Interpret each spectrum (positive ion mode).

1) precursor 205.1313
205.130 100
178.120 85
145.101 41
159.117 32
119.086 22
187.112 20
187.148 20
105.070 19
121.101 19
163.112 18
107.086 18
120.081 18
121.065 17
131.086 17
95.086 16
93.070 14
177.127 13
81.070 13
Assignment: Best ion formula, uncertain: C10H18N2NaO+. A better scan would help confirm this. (p = 0.81). Retention 203 s.
Assigned peaks: 81.070 = C6H9+; 93.070 = C7H9+; 95.086 = C7H11+; 105.070 = C8H9+; 107.086 = C8H11+; 119.086 = C9H11+; 120.081 = C8H10N+; 121.065 = C8H9O+; 131.086 = C10H11+; 178.120 = C9H17NNaO+; 205.130 = C10H18N2NaO+ (precursor)

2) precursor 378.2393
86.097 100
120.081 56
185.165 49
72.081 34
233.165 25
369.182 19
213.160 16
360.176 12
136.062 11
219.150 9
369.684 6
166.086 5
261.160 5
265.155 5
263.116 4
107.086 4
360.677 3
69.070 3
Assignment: Tentatively Val-Ile-Phe, CCC(C)C(NC(=O)C(N)C(C)C)C(=O)NC(Cc1ccccc1)C(=O)O or a related isomer (C20H31N3O4, [M+H]+). Class: Polypeptides. (p = 0.52). Retention 186 s.
Assigned peaks: 72.081 = C4H10N+; 86.097 = C5H12N+; 120.081 = C8H10N+; 166.086 = C9H12NO2+; 185.165 = C10H21N2O+; 213.160 = C11H21N2O2+; 219.150 = C13H19N2O+; 233.165 = C14H21N2O+; 261.160 = C15H21N2O2+; 265.155 = C14H21N2O3+
Possible structures for C20H31N3O4 [M+H]+ (probability): Val-Leu-Phe, CC(C)CC(NC(=O)C(N)C(C)C)C(=O)NC(Cc1ccccc1)C(=O)O 0.19; Val-Ile-Phe, CCC(C)C(NC(=O)C(N)C(C)C)C(=O)NC(Cc1ccccc1)C(=O)O 0.08; something else 0.73

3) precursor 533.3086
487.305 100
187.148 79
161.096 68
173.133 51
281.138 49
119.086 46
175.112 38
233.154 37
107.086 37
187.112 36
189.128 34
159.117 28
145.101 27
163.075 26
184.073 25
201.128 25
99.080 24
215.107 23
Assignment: Likely formula C30H44O8 ([M+H]+, ion C30H45O8+). (p = 0.87). Retention 229 s.
Assigned peaks: 99.080 = C6H11O+; 107.086 = C8H11+; 119.086 = C9H11+; 145.101 = C11H13+; 159.117 = C12H15+; 161.096 = C11H13O+; 163.075 = C10H11O2+; 173.133 = C13H17+; 175.112 = C12H15O+; 184.073 = C9H12O4+•; 187.112 = C13H15O+; 187.148 = C14H19+; 189.128 = C13H17O+; 201.128 = C14H17O+; 215.107 = C14H15O2+; 233.154 = C15H21O2+; 281.138 = C15H21O5+; 487.305 = C29H43O6+

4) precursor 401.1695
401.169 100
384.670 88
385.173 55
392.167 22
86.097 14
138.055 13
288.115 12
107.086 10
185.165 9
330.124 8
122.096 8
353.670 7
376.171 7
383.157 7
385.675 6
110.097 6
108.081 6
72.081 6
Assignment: Fragments with one fitting formula: 138.055 C7H8NO2+, 122.096 C8H12N+, 110.097 C7H12N+, 108.081 C7H10N+, 107.086 C8H11+, 86.097 C5H12N+, 72.081 C4H10N+. Possible markers: 86.097 (leucine or isoleucine immonium). Retention 176 s.

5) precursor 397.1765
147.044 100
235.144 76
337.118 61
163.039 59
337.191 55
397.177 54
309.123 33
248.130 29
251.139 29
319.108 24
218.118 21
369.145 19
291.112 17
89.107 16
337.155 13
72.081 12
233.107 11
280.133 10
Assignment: Likely formula C22H24N2O5 ([M+H]+, ion C22H25N2O5+). (p = 0.82). Retention 208 s.
Assigned peaks: 72.081 = C4H10N+; 89.107 = C4H13N2+; 147.044 = C9H7O2+; 163.039 = C9H7O3+; 218.118 = C13H16NO2+; 233.107 = C16H13N2+; 235.144 = C13H19N2O2+; 248.130 = C17H16N2+•; 251.139 = C13H19N2O3+; 280.133 = C18H18NO2+; 291.112 = C18H15N2O2+; 309.123 = C18H17N2O3+; 319.108 = C19H15N2O3+; 337.118 = C19H17N2O4+; 337.155 = C20H21N2O3+; 369.145 = C20H21N2O5+; 397.177 = C22H25N2O5+ (precursor)
Possible structures for C22H24N2O5 [M+H]+ (probability): O=C(C=Cc1ccc(O)cc1)NCCCCNC(=O)C=Cc1ccc(O)c(O)c1 0.39; something else 0.61

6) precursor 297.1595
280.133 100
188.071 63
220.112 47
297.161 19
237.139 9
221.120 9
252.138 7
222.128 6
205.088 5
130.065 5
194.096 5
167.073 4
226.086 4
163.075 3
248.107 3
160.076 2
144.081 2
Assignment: Reads as calcium adduct ion (CaC12H28NO3Na+). (p = 0.53). Retention 210 s.

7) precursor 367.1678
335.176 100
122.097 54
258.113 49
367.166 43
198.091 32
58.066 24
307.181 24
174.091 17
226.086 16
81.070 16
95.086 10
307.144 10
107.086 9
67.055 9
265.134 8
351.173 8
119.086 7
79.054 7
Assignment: Best ion formula, uncertain: C21H23N2O4+. (p = 0.62). Retention 217 s.
Assigned peaks: 58.066 = C3H8N+; 67.055 = C5H7+; 79.054 = C6H7+; 81.070 = C6H9+; 95.086 = C7H11+; 107.086 = C8H11+; 119.086 = C9H11+; 122.097 = C8H12N+; 174.091 = C11H12NO+; 198.091 = C13H12NO+; 226.086 = C14H12NO2+; 258.113 = C15H16NO3+; 265.134 = C17H17N2O+; 307.144 = C19H19N2O2+; 367.166 = C21H23N2O4+ (precursor)

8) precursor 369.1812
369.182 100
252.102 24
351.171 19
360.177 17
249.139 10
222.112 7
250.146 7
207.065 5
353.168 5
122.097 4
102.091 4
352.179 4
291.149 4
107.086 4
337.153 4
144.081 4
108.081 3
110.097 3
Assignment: Likely formula C21H24N2O4 ([M+H]+, ion C21H25N2O4+). (p = 0.82). Retention 207 s.
Assigned peaks: 102.091 = C5H12NO+; 107.086 = C8H11+; 108.081 = C7H10N+; 110.097 = C7H12N+; 122.097 = C8H12N+; 144.081 = C10H10N+; 207.065 = C11H11O4+; 222.112 = C12H16NO3+; 249.139 = C17H17N2+; 250.146 = C17H18N2+•; 252.102 = C16H14NO2+; 291.149 = C19H19N2O+; 351.171 = C21H23N2O3+; 352.179 = C21H24N2O3+•; 369.182 = C21H25N2O4+ (precursor)

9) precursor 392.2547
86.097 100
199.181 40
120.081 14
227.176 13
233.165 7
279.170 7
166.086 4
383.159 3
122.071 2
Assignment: Tentatively Leu-Leu-Phe, CC(C)CC(N)C(=O)NC(CC(C)C)C(=O)NC(Cc1ccccc1)C(=O)O or a related isomer (C21H33N3O4, [M+H]+). (p = 0.52). Retention 203 s.
Assigned peaks: 86.097 = C5H12N+; 120.081 = C8H10N+; 166.086 = C9H12NO2+; 199.181 = C11H23N2O+; 227.176 = C12H23N2O2+; 233.165 = C14H21N2O+; 279.170 = C15H23N2O3+
Possible structures for C21H33N3O4 [M+H]+ (probability): Leu-Leu-Phe, CC(C)CC(N)C(=O)NC(CC(C)C)C(=O)NC(Cc1ccccc1)C(=O)O 0.21; Ile-Leu-Phe, CCC(C)C(N)C(=O)NC(CC(C)C)C(=O)NC(Cc1ccccc1)C(=O)O 0.05; Leu-Ile-Phe, CCC(C)C(NC(=O)C(N)CC(C)C)C(=O)NC(Cc1ccccc1)C(=O)O 0.05; Ile-Ile-Phe, CCC(C)C(N)C(=O)NC(C(=O)NC(Cc1ccccc1)C(=O)O)C(C)CC 0.04; something else 0.65

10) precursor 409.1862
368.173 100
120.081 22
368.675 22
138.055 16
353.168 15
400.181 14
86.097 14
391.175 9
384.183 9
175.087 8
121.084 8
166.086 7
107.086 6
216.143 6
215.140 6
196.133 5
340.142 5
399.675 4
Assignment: Fragments with one fitting formula: 166.086 C9H12NO2+, 138.055 C7H8NO2+, 120.081 C8H10N+, 107.086 C8H11+, 86.097 C5H12N+. Possible markers: 120.081 (phenylalanine immonium). Retention 172 s.

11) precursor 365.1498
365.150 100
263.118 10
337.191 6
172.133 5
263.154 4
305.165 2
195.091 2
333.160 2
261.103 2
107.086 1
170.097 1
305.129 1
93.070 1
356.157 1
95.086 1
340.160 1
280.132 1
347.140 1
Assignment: Best ion formula, uncertain: C21H21N2O4+. (p = 0.55). Retention 200 s.
Assigned peaks: 93.070 = C7H9+; 95.086 = C7H11+; 107.086 = C8H11+; 170.097 = C12H12N+; 195.091 = C13H11N2+; 261.103 = C17H13N2O+; 263.118 = C17H15N2O+; 263.154 = C18H19N2+; 305.129 = C19H17N2O2+; 347.140 = C21H19N2O3+; 365.150 = C21H21N2O4+ (precursor)

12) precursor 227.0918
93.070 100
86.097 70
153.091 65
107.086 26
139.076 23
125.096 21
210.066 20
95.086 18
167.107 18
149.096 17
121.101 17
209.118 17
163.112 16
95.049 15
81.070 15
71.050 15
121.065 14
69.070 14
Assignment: Mass differences fit NH3 to 210.066, C2H2O3 to 153.091, C5H8O4 to 95.049. Fragments with one fitting formula: 153.091 C9H13O2+, 149.096 C10H13O+, 139.076 C8H11O2+, 125.096 C8H13O+, 121.065 C8H9O+, 107.086 C8H11+, 95.086 C7H11+, 95.049 C6H7O+, 93.070 C7H9+, 81.070 C6H9+, 71.050 C4H7O+, 69.070 C5H9+. Retention 179 s.

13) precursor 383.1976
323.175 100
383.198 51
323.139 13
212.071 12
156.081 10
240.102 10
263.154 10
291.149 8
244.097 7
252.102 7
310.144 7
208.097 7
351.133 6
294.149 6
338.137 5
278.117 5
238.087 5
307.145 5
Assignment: Best ion formula, uncertain: C22H27N2O4+. Another ion of the same compound would help confirm this. (p = 0.54). Retention 189 s.
Assigned peaks: 156.081 = C11H10N+; 208.097 = C11H14NO3+; 212.071 = C13H10NO2+; 238.087 = C15H12NO2+; 240.102 = C15H14NO2+; 244.097 = C14H14NO3+; 252.102 = C16H14NO2+; 263.154 = C18H19N2+; 291.149 = C19H19N2O+; 294.149 = C19H20NO2+; 307.145 = C19H19N2O2+; 310.144 = C19H20NO3+; 323.139 = C19H19N2O3+; 323.175 = C20H23N2O2+; 383.198 = C22H27N2O4+ (precursor)

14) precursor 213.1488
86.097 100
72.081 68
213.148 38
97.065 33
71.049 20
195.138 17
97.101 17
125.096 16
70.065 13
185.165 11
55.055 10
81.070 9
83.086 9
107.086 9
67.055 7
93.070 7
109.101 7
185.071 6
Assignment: Mass differences fit H2O to 195.138. Fragments with one fitting formula: 125.096 C8H13O+, 109.101 C8H13+, 107.086 C8H11+, 97.101 C7H13+, 97.065 C6H9O+, 93.070 C7H9+, 83.086 C6H11+, 81.070 C6H9+, 71.049 C4H7O+, 67.055 C5H7+, 55.055 C4H7+. Retention 208 s.

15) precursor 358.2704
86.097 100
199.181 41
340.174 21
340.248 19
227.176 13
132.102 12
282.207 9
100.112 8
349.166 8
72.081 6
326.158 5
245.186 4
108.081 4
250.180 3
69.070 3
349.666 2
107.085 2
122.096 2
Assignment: Likely formula C18H35N3O4 ([M+H]+, ion C18H36N3O4+). (p = 0.93). Retention 205 s.
Assigned peaks: 72.081 = C4H10N+; 86.097 = C5H12N+; 100.112 = C6H14N+; 108.081 = C7H10N+; 132.102 = C6H14NO2+; 199.181 = C11H23N2O+; 227.176 = C12H23N2O2+; 245.186 = C12H25N2O3+; 282.207 = C16H28NO3+
Possible structures for C18H35N3O4 [M+H]+ (probability): Leu-leu-leu, CC(C)CC(N)C(=O)NC(CC(C)C)C(=O)NC(CC(C)C)C(=O)O 0.15; Ile-Ile-Ile, CCC(C)C(N)C(=O)NC(C(=O)NC(C(=O)O)C(C)CC)C(C)CC 0.04; something else 0.81

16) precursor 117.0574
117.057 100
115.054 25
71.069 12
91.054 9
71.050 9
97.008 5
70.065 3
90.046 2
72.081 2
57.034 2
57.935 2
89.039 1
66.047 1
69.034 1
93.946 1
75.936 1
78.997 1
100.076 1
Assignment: Fragments with one fitting formula: 89.039 C7H5+. Retention 183 s.

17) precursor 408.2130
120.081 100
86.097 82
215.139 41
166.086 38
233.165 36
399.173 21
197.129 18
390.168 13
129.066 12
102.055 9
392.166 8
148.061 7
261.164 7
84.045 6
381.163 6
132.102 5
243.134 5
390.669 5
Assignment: Tentatively Glu-Ile-Phe, CCC(C)C(NC(=O)C(N)CCC(=O)O)C(=O)NC(Cc1ccccc1)C(=O)O or a related isomer (C20H29N3O6, [M+H]+). (p = 0.52). Retention 173 s.
Assigned peaks: 84.045 = C4H6NO+; 86.097 = C5H12N+; 102.055 = C4H8NO2+; 120.081 = C8H10N+; 129.066 = C5H9N2O2+; 132.102 = C6H14NO2+; 148.061 = C5H10NO4+; 166.086 = C9H12NO2+; 197.129 = C10H17N2O2+; 215.139 = C10H19N2O3+; 233.165 = C14H21N2O+; 243.134 = C11H19N2O4+
Possible structures for C20H29N3O6 [M+H]+ (probability): Glu-Leu-Phe, CC(C)CC(NC(=O)C(N)CCC(=O)O)C(=O)NC(Cc1ccccc1)C(=O)O 0.30; Glu-Ile-Phe, CCC(C)C(NC(=O)C(N)CCC(=O)O)C(=O)NC(Cc1ccccc1)C(=O)O 0.28; something else 0.42

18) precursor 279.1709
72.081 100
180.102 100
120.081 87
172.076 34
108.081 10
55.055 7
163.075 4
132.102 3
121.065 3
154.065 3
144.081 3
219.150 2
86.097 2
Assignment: Tentatively COC(=O)C(Cc1ccccc1)NC(=O)C(N)C(C)C or a related isomer (C15H22N2O3, [M+H]+). (p = 0.58). Retention 177 s.
Assigned peaks: 55.055 = C4H7+; 72.081 = C4H10N+; 108.081 = C7H10N+; 120.081 = C8H10N+; 163.075 = C10H11O2+; 180.102 = C10H14NO2+
Possible structures for C15H22N2O3 [M+H]+ (probability): COC(=O)C(Cc1ccccc1)NC(=O)C(N)C(C)C 0.58; methyl 2-(2-aminopentanoylamino)-3-phenylpropanoate, CCCC(N)C(=O)NC(Cc1ccccc1)C(=O)OC 0.08; something else 0.34

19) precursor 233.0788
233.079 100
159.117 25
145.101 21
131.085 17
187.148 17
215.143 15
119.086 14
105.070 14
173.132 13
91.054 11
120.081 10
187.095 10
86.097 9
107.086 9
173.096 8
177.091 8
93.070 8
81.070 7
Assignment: Fragments with one fitting formula: 145.101 C11H13+, 131.085 C10H11+, 119.086 C9H11+, 107.086 C8H11+, 105.070 C8H9+, 93.070 C7H9+, 91.054 C7H7+, 86.097 C5H12N+, 81.070 C6H9+. Possible markers: 91.054 (benzyl or tropylium), 86.097 (leucine or isoleucine immonium). Retention 208 s.

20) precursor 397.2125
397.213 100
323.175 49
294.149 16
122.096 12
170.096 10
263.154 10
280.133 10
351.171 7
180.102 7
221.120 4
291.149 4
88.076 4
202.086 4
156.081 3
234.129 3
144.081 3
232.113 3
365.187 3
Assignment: Likely formula C23H28N2O4 ([M+H]+, ion C23H29N2O4+). (p = 0.88). Retention 233 s.
Assigned peaks: 88.076 = C4H10NO+; 122.096 = C8H12N+; 144.081 = C10H10N+; 156.081 = C11H10N+; 170.096 = C12H12N+; 180.102 = C10H14NO2+; 202.086 = C12H12NO2+; 232.113 = C17H14N+; 263.154 = C18H19N2+; 280.133 = C18H18NO2+; 291.149 = C19H19N2O+; 294.149 = C19H20NO2+; 323.175 = C20H23N2O2+; 351.171 = C21H23N2O3+; 365.187 = C22H25N2O3+; 397.213 = C23H29N2O4+ (precursor)

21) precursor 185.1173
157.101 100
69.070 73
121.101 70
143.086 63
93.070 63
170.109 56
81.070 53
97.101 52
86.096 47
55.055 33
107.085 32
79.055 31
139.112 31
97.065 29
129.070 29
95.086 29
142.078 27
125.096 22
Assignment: Mass differences fit CH2O2 to 139.112, C2H4O2 to 125.096. Fragments with one fitting formula: 139.112 C9H15O+, 125.096 C8H13O+, 107.085 C8H11+, 97.101 C7H13+, 97.065 C6H9O+, 95.086 C7H11+, 93.070 C7H9+, 81.070 C6H9+, 79.055 C6H7+, 69.070 C5H9+. Retention 225 s.

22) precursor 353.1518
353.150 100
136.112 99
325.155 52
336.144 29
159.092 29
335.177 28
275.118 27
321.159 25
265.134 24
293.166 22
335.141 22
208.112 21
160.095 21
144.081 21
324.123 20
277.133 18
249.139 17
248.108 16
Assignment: Mass differences fit H2O to 335.141. Fragments with one fitting formula: 159.092 C10H11N2+, 144.081 C10H10N+, 136.112 C9H14N+. Possible markers: 159.092 (tryptophan immonium). Retention 193 s.

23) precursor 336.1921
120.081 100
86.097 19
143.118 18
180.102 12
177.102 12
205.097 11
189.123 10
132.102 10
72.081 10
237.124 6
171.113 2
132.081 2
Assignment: Tentatively Gly-Leu-Phe, CC(C)CC(NC(=O)CN)C(=O)NC(Cc1ccccc1)C(=O)O or a related isomer (C17H25N3O4, [M+H]+). (p = 0.51). Retention 178 s.
Assigned peaks: 72.081 = C4H10N+; 86.097 = C5H12N+; 120.081 = C8H10N+; 132.102 = C6H14NO2+; 143.118 = C7H15N2O+; 177.102 = C10H13N2O+; 180.102 = C10H14NO2+; 189.123 = C8H17N2O3+; 205.097 = C11H13N2O2+; 237.124 = C12H17N2O3+
Possible structures for C17H25N3O4 [M+H]+ (probability): Gly-Leu-Phe, CC(C)CC(NC(=O)CN)C(=O)NC(Cc1ccccc1)C(=O)O 0.29; Gly-Phe-Leu, CC(C)CC(NC(=O)C(Cc1ccccc1)NC(=O)CN)C(=O)O 0.05; Gly-Phe-Ile, CCC(C)C(NC(=O)C(Cc1ccccc1)NC(=O)CN)C(=O)O 0.05; Gly-Ile-Phe, CCC(C)C(NC(=O)CN)C(=O)NC(Cc1ccccc1)C(=O)O 0.05; something else 0.56

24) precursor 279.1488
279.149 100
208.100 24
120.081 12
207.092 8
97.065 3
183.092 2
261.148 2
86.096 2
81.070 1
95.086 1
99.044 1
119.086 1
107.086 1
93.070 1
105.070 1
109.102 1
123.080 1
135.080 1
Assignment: Best ion formula, uncertain: C18H19N2O+. May be an in-source fragment. (p = 0.81). Retention 198 s.
Assigned peaks: 81.070 = C6H9+; 86.096 = C5H12N+; 97.065 = C6H9O+; 120.081 = C8H10N+; 183.092 = C12H11N2+; 207.092 = C14H11N2+; 208.100 = C14H12N2+•; 279.149 = C18H19N2O+ (precursor)

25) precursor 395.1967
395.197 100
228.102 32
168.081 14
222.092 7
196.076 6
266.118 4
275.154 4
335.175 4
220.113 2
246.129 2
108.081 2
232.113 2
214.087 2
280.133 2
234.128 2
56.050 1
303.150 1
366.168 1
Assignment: Tentatively Akuammiline, CC=C1CN2CCC34C(=Nc5ccccc53)C2CC1C4(COC(C)=O)C(=O)OC or a related isomer (C23H26N2O4, [M+H]+). (p = 0.54). Retention 198 s.
Assigned peaks: 56.050 = C3H6N+; 108.081 = C7H10N+; 168.081 = C12H10N+; 196.076 = C13H10NO+; 214.087 = C13H12NO2+; 220.113 = C16H14N+; 222.092 = C15H12NO+; 228.102 = C14H14NO2+; 232.113 = C17H14N+; 234.128 = C17H16N+; 266.118 = C17H16NO2+; 275.154 = C19H19N2+; 280.133 = C18H18NO2+; 303.150 = C20H19N2O+; 335.175 = C21H23N2O2+; 395.197 = C23H27N2O4+ (precursor)
Possible structures for C23H26N2O4 [M+H]+ (probability): Akuammiline, CC=C1CN2CCC34C(=Nc5ccccc53)C2CC1C4(COC(C)=O)C(=O)OC 0.21; CC=C1C2C3=Nc4ccccc4C34CCN2CCC1C4(COC(C)=O)C(=O)OC 0.05; 19-acetyltabersonine, COC(=O)C1=C2Nc3ccccc3C23CCN2CC=CC(C(C)OC(C)=O)(C1)C23 0.05; CC=C1C2CCN3CCC4(C(=Nc5ccccc54)C2(COC(C)=O)C(=O)OC)C13 0.03; something else 0.66

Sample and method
Source given for the study: environmental samples
Mass spectrometer: Q Exactive
Method: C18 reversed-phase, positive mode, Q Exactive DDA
Data set: Earth Microbiome Project - EMP500 - Metabolomics v2 - Q-Exactive
Tags: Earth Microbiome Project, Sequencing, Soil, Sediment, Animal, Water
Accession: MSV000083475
